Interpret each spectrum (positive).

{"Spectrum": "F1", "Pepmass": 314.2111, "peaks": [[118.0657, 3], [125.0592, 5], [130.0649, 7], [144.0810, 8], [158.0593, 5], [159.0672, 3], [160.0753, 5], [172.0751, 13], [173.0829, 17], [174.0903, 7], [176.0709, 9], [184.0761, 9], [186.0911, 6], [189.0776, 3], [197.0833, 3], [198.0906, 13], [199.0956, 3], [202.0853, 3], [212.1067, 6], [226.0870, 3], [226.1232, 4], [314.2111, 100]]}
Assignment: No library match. Candidate ion formulas, none certain: C20H28NO2+ (91% of fragment height). The first would be C20H27NO2 as [M+H]+. Under C20H28NO2+: fragments: 198.0906 C13H12NO+, 184.0761 C12H10NO+, 176.0709 C10H10NO2+, 172.0751 C11H10NO+, 144.0810 C10H10N+, 130.0649 C9H8N+. RT = 11.9 min

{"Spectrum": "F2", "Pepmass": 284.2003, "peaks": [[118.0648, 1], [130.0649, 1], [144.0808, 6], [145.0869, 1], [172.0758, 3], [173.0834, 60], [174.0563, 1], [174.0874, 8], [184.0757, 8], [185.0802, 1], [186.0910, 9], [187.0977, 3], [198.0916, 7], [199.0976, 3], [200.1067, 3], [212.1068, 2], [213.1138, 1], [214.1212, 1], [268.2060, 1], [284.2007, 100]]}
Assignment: Peaks explained: 198.0916 C13H12NO+, 186.0910 C12H12NO+, 184.0757 C12H10NO+. [M+H]+ of C19H25NO; best candidate, uncertain: 3-methyl-2-[(E)-non-2-enyl]-1H-quinolin-4-one, CCCCCCC=CCc1[nH]c2ccccc2c(=O)c1C. Class: Quinolines and derivatives. (p = 0.62). RT = 12.0 min.
Chance of each structure for C19H25NO [M+H]+: 62% 3-methyl-2-[(E)-non-2-enyl]-1H-quinolin-4-one, CCCCCCC=CCc1[nH]c2ccccc2c(=O)c1C | 6% 2-methyl-3-[(Z)-non-2-enyl]-1H-quinolin-4-one, CCCCCCC=CCc1c(C)[nH]c2ccccc2c1=O | 32% other

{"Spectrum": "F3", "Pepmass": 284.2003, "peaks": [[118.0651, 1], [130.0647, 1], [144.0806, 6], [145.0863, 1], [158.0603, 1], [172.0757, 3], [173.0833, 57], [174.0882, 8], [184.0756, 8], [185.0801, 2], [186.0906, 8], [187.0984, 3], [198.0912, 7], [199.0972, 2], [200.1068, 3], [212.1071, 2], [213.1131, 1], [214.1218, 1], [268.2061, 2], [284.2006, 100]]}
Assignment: Assigned ions: 200.1068 C13H14NO+, 198.0912 C13H12NO+, 186.0906 C12H12NO+, 184.0756 C12H10NO+, 172.0757 C11H10NO+, 144.0806 C10H10N+. [M+H]+ of C19H25NO; best candidate, uncertain: 3-methyl-2-[(E)-non-2-enyl]-1H-quinolin-4-one, CCCCCCC=CCc1[nH]c2ccccc2c(=O)c1C. (p = 0.62). RT = 12.0 min.
Chance of each structure for C19H25NO [M+H]+: 62% 3-methyl-2-[(E)-non-2-enyl]-1H-quinolin-4-one, CCCCCCC=CCc1[nH]c2ccccc2c(=O)c1C | 6% 2-methyl-3-[(Z)-non-2-enyl]-1H-quinolin-4-one, CCCCCCC=CCc1c(C)[nH]c2ccccc2c1=O | 32% other

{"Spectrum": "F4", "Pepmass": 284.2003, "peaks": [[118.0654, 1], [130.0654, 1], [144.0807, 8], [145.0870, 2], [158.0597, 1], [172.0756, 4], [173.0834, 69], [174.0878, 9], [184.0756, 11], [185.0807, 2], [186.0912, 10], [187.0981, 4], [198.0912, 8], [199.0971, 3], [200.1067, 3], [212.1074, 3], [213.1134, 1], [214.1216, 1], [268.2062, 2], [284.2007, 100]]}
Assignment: Main product ions: 186.0912 C12H12NO+, 184.0756 C12H10NO+. [M+H]+ of C19H25NO; best candidate, uncertain: 3-methyl-2-[(E)-non-2-enyl]-1H-quinolin-4-one, CCCCCCC=CCc1[nH]c2ccccc2c(=O)c1C. Class: Quinolines and derivatives. (p = 0.62). RT = 12.0 min.
Chance of each structure for C19H25NO [M+H]+: 62% 3-methyl-2-[(E)-non-2-enyl]-1H-quinolin-4-one, CCCCCCC=CCc1[nH]c2ccccc2c(=O)c1C | 6% 2-methyl-3-[(Z)-non-2-enyl]-1H-quinolin-4-one, CCCCCCC=CCc1c(C)[nH]c2ccccc2c1=O | 32% other

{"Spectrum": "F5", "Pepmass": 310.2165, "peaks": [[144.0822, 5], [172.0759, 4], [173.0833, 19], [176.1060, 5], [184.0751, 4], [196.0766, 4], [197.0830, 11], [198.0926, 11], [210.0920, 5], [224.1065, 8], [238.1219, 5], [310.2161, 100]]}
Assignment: C21H28NO+; most likely C21H27NO as [M+H]+. No structure assigned. Class: Quinolines and derivatives. (p = 0.80). RT = 12.1 min.
Chance of each structure for C21H27NO [M+H]+: 10% CCCCCCC=CC=CCc1[nH]c2ccccc2c(=O)c1C (in silico) | 7% CCCCCCCC=CC=Cc1cc(=O)c2ccccc2n1C (in silico) | 83% other

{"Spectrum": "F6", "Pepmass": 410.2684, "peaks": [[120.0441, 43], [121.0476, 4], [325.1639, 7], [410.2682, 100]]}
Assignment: Best ion formula, uncertain: C26H36NO3+. (p = 0.81). RT = 12.1 min.
Chance of each structure for C26H35NO3 [M+H]+: 12% CCCOc1c(C(C)(C)C)cc(C(C)(C)C)c(O)c1C=CC(=O)c1ccc(N)cc1 | 5% CC(C)Oc1c(C(C)(C)C)cc(C(C)(C)C)c(O)c1C=CC(=O)c1ccc(N)cc1 | 4% CCCCOc1ccc(CCC)c(OCCCC)c1C=CC(=O)c1ccc(N)cc1 | 4% CCCCOc1cc(OCCCC)c(CCC)cc1C=CC(=O)c1ccc(N)cc1 | 75% other

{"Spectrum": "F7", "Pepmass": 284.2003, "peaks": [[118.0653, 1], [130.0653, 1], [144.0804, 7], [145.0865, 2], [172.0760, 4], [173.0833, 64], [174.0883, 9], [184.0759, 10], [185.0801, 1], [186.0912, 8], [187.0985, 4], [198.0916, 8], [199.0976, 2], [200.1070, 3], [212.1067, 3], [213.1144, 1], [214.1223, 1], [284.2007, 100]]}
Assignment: Assigned ions: 198.0916 C13H12NO+, 186.0912 C12H12NO+, 184.0759 C12H10NO+, 144.0804 C10H10N+. [M+H]+ of C19H25NO; best candidate, uncertain: 3-methyl-2-[(E)-non-2-enyl]-1H-quinolin-4-one, CCCCCCC=CCc1[nH]c2ccccc2c(=O)c1C. Class: Quinolines and derivatives. (p = 0.62). RT = 12.2 min.
Chance of each structure for C19H25NO [M+H]+: 62% 3-methyl-2-[(E)-non-2-enyl]-1H-quinolin-4-one, CCCCCCC=CCc1[nH]c2ccccc2c(=O)c1C | 6% 2-methyl-3-[(Z)-non-2-enyl]-1H-quinolin-4-one, CCCCCCC=CCc1c(C)[nH]c2ccccc2c1=O | 32% other

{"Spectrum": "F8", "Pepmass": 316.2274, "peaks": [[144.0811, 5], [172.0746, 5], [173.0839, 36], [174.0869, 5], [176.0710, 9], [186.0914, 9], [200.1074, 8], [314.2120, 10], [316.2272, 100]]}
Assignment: Assigned ions: 200.1074 C13H14NO+, 186.0914 C12H12NO+, 176.0710 C10H10NO2+, 144.0811 C10H10N+. C20H30NO2+; most likely C20H29NO2 as [M+H]+. No structure assigned. (p = 0.75). RT = 12.2 min

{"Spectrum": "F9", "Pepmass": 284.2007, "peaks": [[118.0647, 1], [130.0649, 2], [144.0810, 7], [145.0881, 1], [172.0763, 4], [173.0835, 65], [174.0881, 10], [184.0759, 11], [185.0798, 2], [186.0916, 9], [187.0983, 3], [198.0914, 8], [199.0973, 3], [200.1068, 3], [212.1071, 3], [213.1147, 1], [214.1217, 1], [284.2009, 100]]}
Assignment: Peaks explained: 186.0916 C12H12NO+, 184.0759 C12H10NO+. [M+H]+ of C19H25NO; best candidate, uncertain: 3-methyl-2-[(E)-non-2-enyl]-1H-quinolin-4-one, CCCCCCC=CCc1[nH]c2ccccc2c(=O)c1C. (p = 0.62). RT = 12.4 min.
Chance of each structure for C19H25NO [M+H]+: 62% 3-methyl-2-[(E)-non-2-enyl]-1H-quinolin-4-one, CCCCCCC=CCc1[nH]c2ccccc2c(=O)c1C | 6% 2-methyl-3-[(Z)-non-2-enyl]-1H-quinolin-4-one, CCCCCCC=CCc1c(C)[nH]c2ccccc2c1=O | 32% other

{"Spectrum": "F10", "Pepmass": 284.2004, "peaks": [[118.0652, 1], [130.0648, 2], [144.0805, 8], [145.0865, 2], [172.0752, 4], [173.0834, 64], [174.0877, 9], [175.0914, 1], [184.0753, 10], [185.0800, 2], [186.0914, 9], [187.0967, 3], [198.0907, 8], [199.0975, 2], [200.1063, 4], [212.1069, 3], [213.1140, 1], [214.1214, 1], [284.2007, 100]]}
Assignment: Peaks explained: 198.0907 C13H12NO+, 186.0914 C12H12NO+, 184.0753 C12H10NO+. [M+H]+ of C19H25NO; best candidate, uncertain: 3-methyl-2-[(E)-non-2-enyl]-1H-quinolin-4-one, CCCCCCC=CCc1[nH]c2ccccc2c(=O)c1C. Class: Quinolines and derivatives. (p = 0.62). RT = 12.5 min.
Chance of each structure for C19H25NO [M+H]+: 62% 3-methyl-2-[(E)-non-2-enyl]-1H-quinolin-4-one, CCCCCCC=CCc1[nH]c2ccccc2c(=O)c1C | 6% 2-methyl-3-[(Z)-non-2-enyl]-1H-quinolin-4-one, CCCCCCC=CCc1c(C)[nH]c2ccccc2c1=O | 32% other

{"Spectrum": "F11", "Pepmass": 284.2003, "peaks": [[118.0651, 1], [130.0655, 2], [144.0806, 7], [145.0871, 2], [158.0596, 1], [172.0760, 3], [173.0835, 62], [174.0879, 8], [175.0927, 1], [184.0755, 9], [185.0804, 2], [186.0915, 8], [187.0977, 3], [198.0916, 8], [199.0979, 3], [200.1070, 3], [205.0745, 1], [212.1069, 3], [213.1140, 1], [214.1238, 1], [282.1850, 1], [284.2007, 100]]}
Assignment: Fragment formulas: 198.0916 C13H12NO+, 186.0915 C12H12NO+, 184.0755 C12H10NO+, 144.0806 C10H10N+. [M+H]+ of C19H25NO; best candidate, uncertain: 3-methyl-2-[(E)-non-2-enyl]-1H-quinolin-4-one, CCCCCCC=CCc1[nH]c2ccccc2c(=O)c1C. Class: Quinolines and derivatives. (p = 0.62). RT = 12.5 min.
Chance of each structure for C19H25NO [M+H]+: 62% 3-methyl-2-[(E)-non-2-enyl]-1H-quinolin-4-one, CCCCCCC=CCc1[nH]c2ccccc2c(=O)c1C | 6% 2-methyl-3-[(Z)-non-2-enyl]-1H-quinolin-4-one, CCCCCCC=CCc1c(C)[nH]c2ccccc2c1=O | 32% other

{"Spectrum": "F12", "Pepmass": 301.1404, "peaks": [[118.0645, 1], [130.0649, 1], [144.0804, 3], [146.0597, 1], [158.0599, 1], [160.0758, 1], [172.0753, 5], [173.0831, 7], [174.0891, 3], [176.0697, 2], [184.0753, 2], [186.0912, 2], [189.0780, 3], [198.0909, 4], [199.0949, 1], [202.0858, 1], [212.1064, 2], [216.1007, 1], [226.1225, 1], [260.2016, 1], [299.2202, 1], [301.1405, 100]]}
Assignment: Likely calcium adduct ion: CaC10H26N2O4Na+. (p = 0.57). RT = 12.5 min

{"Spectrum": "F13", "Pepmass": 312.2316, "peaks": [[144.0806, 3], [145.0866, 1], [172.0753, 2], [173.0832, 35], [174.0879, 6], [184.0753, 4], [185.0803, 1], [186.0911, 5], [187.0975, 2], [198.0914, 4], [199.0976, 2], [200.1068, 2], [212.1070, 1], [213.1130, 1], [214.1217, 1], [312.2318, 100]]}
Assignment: Assigned ions: 186.0911 C12H12NO+, 184.0753 C12H10NO+. [M+H]+ of C21H29NO; a weak lead is CCCCCCCCC=CCc1[nH]c2ccccc2c(=O)c1C or something close to it. (p = 0.56). RT = 12.5 min.
Chance of each structure for C21H29NO [M+H]+: 56% CCCCCCCCC=CCc1[nH]c2ccccc2c(=O)c1C | 4% CCCCCCCC=CCCc1cc(=O)c2ccccc2n1C (in silico) | 40% other

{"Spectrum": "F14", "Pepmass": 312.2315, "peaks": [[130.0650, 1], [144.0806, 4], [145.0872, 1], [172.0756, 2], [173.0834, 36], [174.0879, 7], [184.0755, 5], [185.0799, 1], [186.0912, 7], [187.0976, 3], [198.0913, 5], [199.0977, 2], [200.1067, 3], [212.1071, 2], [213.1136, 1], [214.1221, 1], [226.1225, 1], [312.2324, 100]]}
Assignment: Fragments: 198.0913 C13H12NO+, 186.0912 C12H12NO+, 184.0755 C12H10NO+, 144.0806 C10H10N+. [M+H]+ of C21H29NO; a weak lead is CCCCCCCCC=CCc1[nH]c2ccccc2c(=O)c1C or something close to it. Class: Quinolines and derivatives. (p = 0.56). RT = 12.5 min.
Chance of each structure for C21H29NO [M+H]+: 56% CCCCCCCCC=CCc1[nH]c2ccccc2c(=O)c1C | 4% CCCCCCCC=CCCc1cc(=O)c2ccccc2n1C (in silico) | 40% other

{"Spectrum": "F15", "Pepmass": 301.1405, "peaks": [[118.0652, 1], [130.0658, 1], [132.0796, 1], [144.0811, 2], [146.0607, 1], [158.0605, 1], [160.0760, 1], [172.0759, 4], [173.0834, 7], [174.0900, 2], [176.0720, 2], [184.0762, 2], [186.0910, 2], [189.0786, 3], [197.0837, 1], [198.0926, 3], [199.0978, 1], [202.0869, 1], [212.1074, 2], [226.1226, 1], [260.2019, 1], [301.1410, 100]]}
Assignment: Likely calcium adduct ion: CaC10H26N2O4Na+. (p = 0.57). RT = 12.6 min

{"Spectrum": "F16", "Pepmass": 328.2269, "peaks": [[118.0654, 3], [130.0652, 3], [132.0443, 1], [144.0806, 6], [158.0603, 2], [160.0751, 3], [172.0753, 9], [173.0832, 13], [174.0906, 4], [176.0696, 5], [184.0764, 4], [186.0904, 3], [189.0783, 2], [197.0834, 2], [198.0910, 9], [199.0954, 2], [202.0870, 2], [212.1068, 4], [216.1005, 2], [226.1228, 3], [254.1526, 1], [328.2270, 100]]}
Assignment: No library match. Candidate ion formulas, none certain: C21H30NO2+ (84% of fragment height). The first would be C21H29NO2 as [M+H]+. Under C21H30NO2+: fragments: 212.1068 C14H14NO+, 198.0910 C13H12NO+, 184.0764 C12H10NO+, 176.0696 C10H10NO2+, 172.0753 C11H10NO+, 144.0806 C10H10N+. RT = 12.6 min

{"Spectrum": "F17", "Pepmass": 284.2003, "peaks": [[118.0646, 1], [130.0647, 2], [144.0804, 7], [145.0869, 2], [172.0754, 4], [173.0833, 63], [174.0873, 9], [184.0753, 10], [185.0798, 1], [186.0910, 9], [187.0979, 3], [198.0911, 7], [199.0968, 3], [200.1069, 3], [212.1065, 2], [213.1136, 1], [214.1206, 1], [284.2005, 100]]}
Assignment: Fragments: 198.0911 C13H12NO+, 186.0910 C12H12NO+, 184.0753 C12H10NO+, 144.0804 C10H10N+. [M+H]+ of C19H25NO; best candidate, uncertain: 3-methyl-2-[(E)-non-2-enyl]-1H-quinolin-4-one, CCCCCCC=CCc1[nH]c2ccccc2c(=O)c1C. (p = 0.62). RT = 12.7 min.
Chance of each structure for C19H25NO [M+H]+: 62% 3-methyl-2-[(E)-non-2-enyl]-1H-quinolin-4-one, CCCCCCC=CCc1[nH]c2ccccc2c(=O)c1C | 6% 2-methyl-3-[(Z)-non-2-enyl]-1H-quinolin-4-one, CCCCCCC=CCc1c(C)[nH]c2ccccc2c1=O | 32% other

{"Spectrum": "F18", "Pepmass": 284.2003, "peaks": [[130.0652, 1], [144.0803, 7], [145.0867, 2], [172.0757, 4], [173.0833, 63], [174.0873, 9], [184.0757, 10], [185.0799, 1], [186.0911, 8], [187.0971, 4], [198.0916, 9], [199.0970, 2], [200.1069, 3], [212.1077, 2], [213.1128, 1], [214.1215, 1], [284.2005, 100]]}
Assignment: Main product ions: 200.1069 C13H14NO+, 198.0916 C13H12NO+, 186.0911 C12H12NO+, 184.0757 C12H10NO+, 172.0757 C11H10NO+, 144.0803 C10H10N+. [M+H]+ of C19H25NO; best candidate, uncertain: 3-methyl-2-[(E)-non-2-enyl]-1H-quinolin-4-one, CCCCCCC=CCc1[nH]c2ccccc2c(=O)c1C. Class: Quinolines and derivatives. (p = 0.62). RT = 12.7 min.
Chance of each structure for C19H25NO [M+H]+: 62% 3-methyl-2-[(E)-non-2-enyl]-1H-quinolin-4-one, CCCCCCC=CCc1[nH]c2ccccc2c(=O)c1C | 6% 2-methyl-3-[(Z)-non-2-enyl]-1H-quinolin-4-one, CCCCCCC=CCc1c(C)[nH]c2ccccc2c1=O | 32% other

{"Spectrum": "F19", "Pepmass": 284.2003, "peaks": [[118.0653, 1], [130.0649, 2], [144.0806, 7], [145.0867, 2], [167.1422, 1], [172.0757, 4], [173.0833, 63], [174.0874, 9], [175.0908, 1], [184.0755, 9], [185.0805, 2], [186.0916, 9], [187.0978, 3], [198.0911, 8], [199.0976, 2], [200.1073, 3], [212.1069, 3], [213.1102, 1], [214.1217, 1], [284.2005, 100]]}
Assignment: Fragments: 198.0911 C13H12NO+, 186.0916 C12H12NO+, 184.0755 C12H10NO+. [M+H]+ of C19H25NO; best candidate, uncertain: 3-methyl-2-[(E)-non-2-enyl]-1H-quinolin-4-one, CCCCCCC=CCc1[nH]c2ccccc2c(=O)c1C. Class: Quinolines and derivatives. (p = 0.62). RT = 12.7 min.
Chance of each structure for C19H25NO [M+H]+: 62% 3-methyl-2-[(E)-non-2-enyl]-1H-quinolin-4-one, CCCCCCC=CCc1[nH]c2ccccc2c(=O)c1C | 6% 2-methyl-3-[(Z)-non-2-enyl]-1H-quinolin-4-one, CCCCCCC=CCc1c(C)[nH]c2ccccc2c1=O | 32% other

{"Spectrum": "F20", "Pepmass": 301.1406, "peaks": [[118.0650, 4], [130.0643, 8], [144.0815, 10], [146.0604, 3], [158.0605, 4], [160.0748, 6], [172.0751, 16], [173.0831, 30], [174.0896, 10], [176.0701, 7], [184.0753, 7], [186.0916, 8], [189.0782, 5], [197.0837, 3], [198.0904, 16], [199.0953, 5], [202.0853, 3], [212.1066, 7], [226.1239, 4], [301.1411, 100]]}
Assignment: Likely calcium adduct ion: CaC10H26N2O4Na+. (p = 0.57). RT = 12.8 min

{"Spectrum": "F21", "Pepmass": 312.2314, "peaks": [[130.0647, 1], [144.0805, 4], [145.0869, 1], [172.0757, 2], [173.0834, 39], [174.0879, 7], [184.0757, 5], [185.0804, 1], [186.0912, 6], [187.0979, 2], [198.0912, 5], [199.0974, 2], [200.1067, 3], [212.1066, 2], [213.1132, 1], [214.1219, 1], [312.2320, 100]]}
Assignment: [M+H]+ of C21H29NO; a weak lead is CCCCCCCCC=CCc1[nH]c2ccccc2c(=O)c1C or something close to it. (p = 0.56). RT = 12.8 min.
Chance of each structure for C21H29NO [M+H]+: 56% CCCCCCCCC=CCc1[nH]c2ccccc2c(=O)c1C | 4% CCCCCCCC=CCCc1cc(=O)c2ccccc2n1C (in silico) | 40% other

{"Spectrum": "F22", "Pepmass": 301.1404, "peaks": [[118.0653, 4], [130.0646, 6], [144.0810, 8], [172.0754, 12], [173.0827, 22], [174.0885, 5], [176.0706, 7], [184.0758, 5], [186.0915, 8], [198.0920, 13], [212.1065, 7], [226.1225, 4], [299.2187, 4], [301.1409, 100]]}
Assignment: Likely calcium adduct ion: CaC10H26N2O4Na+. (p = 0.57). RT = 12.8 min

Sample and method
Source: Burkholderia thailandensis
Mass spectrometer: impact II
Preparation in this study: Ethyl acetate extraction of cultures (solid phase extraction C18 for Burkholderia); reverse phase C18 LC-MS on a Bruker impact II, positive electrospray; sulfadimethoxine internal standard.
Material: bacterial culture extract
Keywords: microbeMAAST, Burkholderia, Virbrio
MassIVE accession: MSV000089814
